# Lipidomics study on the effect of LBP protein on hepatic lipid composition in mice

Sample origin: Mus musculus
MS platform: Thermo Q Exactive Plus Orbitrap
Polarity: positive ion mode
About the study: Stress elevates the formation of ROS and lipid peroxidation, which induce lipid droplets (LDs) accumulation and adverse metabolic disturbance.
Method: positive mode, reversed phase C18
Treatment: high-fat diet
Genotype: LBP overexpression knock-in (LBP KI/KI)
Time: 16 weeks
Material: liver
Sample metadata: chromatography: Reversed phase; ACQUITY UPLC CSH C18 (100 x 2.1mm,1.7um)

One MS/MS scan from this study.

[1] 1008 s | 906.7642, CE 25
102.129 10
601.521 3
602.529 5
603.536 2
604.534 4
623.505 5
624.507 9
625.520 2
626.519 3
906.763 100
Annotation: Composition C57H102NaO6+; not identified further. What was isolated is the M+1 isotope of that ion.
